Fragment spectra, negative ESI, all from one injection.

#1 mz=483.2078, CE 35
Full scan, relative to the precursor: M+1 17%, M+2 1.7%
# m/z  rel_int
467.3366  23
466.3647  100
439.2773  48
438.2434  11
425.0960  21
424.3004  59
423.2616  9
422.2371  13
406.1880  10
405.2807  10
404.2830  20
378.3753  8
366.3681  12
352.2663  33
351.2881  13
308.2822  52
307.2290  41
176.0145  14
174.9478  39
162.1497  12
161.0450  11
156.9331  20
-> Ion formula probably C20H35O13-. Some main peaks are unassigned, so the spectrum may be mixed. Retention time: 2133 s.

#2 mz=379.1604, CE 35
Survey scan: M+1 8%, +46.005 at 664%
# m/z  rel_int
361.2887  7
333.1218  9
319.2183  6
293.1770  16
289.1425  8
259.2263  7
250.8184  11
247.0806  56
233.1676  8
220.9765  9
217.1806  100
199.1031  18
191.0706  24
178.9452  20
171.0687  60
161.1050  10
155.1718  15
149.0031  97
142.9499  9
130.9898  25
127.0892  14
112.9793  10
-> Ion formula probably C16H27O10-. Some main peaks are unassigned, so the spectrum may be mixed. Retention time: 2122 s.

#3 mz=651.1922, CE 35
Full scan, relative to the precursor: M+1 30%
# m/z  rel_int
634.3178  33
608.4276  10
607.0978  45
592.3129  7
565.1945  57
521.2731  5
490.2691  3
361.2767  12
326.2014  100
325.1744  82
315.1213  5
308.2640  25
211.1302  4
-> Ion formula probably C30H35O16-. A better scan would help confirm this. Some main peaks are unassigned, so the spectrum may be mixed. Retention time: 2151 s.

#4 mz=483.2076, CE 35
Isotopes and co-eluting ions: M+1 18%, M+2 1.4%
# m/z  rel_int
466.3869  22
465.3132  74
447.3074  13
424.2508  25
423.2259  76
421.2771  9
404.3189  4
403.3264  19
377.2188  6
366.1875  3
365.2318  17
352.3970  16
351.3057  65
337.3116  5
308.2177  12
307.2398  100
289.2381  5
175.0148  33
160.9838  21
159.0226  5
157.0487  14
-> Ion formula probably C20H35O13-. A better scan would help confirm this. Some main peaks are unassigned, so the spectrum may be mixed. Retention time: 2147 s.

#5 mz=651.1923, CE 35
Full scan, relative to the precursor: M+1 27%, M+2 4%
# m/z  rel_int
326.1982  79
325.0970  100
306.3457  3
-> Ion formula probably C30H35O16-. A better scan would help confirm this. Some main peaks are unassigned, so the spectrum may be mixed. Retention time: 2155 s.

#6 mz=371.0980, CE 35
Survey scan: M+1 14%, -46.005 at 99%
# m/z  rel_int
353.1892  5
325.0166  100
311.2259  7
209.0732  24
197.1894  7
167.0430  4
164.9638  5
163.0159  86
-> Ion formula probably C16H19O10-. This ion alone may not settle the call. Some main peaks are unassigned, so the spectrum may be mixed. Retention time: 2146 s.

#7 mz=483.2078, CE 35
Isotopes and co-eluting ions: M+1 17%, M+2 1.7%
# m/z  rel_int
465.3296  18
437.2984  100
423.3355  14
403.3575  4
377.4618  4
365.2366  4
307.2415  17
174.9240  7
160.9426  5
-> Ion formula probably C20H35O13-. A better scan would help confirm this. Some main peaks are unassigned, so the spectrum may be mixed. Retention time: 2132 s.

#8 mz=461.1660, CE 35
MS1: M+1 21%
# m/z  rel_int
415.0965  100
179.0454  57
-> Ion formula probably C20H29O12-. A better scan would help confirm this. Some main peaks are unassigned, so the spectrum may be mixed. Retention time: 2136 s.

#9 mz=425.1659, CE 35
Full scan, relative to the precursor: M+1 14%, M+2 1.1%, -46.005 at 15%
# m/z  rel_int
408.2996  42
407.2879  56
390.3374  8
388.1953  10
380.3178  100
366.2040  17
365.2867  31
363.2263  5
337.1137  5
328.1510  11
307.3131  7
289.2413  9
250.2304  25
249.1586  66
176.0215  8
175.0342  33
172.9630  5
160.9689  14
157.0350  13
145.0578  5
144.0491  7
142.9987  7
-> Ion formula probably C17H29O12-. A better scan would help confirm this. Some main peaks are unassigned, so the spectrum may be mixed. Retention time: 2123 s.

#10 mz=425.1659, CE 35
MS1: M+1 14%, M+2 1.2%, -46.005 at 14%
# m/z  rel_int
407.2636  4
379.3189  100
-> Ion formula probably C17H29O12-. A better scan would help confirm this. Some main peaks are unassigned, so the spectrum may be mixed. Retention time: 2124 s.

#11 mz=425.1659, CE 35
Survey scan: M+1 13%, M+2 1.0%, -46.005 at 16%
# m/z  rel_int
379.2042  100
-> Ion formula probably C17H29O12-. A better scan would help confirm this. Some main peaks are unassigned, so the spectrum may be mixed. Retention time: 2126 s.

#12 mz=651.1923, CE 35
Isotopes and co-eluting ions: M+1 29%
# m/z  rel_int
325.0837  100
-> Ion formula probably C30H35O16-. A better scan would help confirm this. Some main peaks are unassigned, so the spectrum may be mixed. Retention time: 2149 s.

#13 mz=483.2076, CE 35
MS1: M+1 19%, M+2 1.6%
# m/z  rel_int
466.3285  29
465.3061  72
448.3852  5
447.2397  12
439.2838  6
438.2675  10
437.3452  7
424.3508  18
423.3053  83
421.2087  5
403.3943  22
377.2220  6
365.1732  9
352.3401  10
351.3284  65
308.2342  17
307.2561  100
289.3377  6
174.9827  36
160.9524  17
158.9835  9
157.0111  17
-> Ion formula probably C20H35O13-. A better scan would help confirm this. Some main peaks are unassigned, so the spectrum may be mixed. Retention time: 2143 s.

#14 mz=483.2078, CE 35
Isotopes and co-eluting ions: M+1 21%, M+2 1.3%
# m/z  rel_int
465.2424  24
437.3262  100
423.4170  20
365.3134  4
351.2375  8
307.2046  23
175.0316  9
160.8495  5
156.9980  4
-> Ion formula probably C20H35O13-. A better scan would help confirm this. Some main peaks are unassigned, so the spectrum may be mixed. Retention time: 2134 s.

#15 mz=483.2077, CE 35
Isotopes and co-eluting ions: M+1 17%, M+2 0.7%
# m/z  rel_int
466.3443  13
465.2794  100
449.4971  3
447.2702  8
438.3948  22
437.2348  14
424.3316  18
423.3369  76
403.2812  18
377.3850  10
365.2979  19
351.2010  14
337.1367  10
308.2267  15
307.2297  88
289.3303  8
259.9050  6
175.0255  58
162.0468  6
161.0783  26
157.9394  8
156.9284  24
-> Ion formula probably C20H35O13-. Some main peaks are unassigned, so the spectrum may be mixed. Retention time: 2122 s.

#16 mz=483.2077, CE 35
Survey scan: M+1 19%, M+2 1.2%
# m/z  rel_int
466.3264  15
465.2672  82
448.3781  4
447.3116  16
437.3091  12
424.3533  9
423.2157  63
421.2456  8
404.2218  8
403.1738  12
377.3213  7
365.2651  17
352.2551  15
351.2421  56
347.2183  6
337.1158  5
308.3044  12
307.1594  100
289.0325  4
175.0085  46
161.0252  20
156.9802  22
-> Ion formula probably C20H35O13-. A better scan would help confirm this. Some main peaks are unassigned, so the spectrum may be mixed. Retention time: 2145 s.

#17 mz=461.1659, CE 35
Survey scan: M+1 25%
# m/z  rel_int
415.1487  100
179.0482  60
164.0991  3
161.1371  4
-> Ion formula probably C20H29O12-. A better scan would help confirm this. Some main peaks are unassigned, so the spectrum may be mixed. Retention time: 2136 s.

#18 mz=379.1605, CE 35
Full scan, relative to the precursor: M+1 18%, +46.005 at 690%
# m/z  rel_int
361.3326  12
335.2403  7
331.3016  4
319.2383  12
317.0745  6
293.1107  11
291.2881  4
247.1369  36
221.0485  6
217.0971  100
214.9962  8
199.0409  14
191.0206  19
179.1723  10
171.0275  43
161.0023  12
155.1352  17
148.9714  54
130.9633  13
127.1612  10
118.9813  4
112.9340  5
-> Ion formula probably C16H27O10-. This ion alone may not settle the call. Some main peaks are unassigned, so the spectrum may be mixed. Retention time: 2121 s.

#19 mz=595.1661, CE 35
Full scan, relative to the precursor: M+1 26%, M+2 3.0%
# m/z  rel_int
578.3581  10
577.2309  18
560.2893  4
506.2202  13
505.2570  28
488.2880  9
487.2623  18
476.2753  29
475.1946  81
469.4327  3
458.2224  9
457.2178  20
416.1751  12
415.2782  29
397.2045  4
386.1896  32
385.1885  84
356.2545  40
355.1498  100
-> Tentative formulas, best first: C22H36N4O9PS2-, score 0.19. Retention time: 2127 s.

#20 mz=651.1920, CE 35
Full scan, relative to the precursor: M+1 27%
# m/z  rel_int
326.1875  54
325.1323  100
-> Ion formula probably C30H35O16-. A better scan would help confirm this. Retention time: 2153 s.

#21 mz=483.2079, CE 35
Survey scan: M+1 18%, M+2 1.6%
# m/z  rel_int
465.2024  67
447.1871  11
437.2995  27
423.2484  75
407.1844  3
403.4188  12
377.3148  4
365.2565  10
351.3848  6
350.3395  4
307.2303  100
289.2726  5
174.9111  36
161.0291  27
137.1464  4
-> Ion formula probably C20H35O13-. A better scan would help confirm this. Retention time: 2155 s.

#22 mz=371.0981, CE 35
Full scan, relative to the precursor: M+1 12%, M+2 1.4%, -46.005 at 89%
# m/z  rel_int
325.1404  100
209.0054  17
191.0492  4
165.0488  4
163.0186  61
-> Ion formula probably C16H19O10-. This ion alone may not settle the call. Some main peaks are unassigned, so the spectrum may be mixed. Retention time: 2147 s.

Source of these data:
Listed for the study as a whole: Petroselinum crispum, blank sample
MS platform: LTQ-FT (Thermo Fisher Scientific)
Sample: treatment: cultivation shelf grown; tissue: shoot; cultivar: Paramount
Data set: LC-MS analysis of parsley
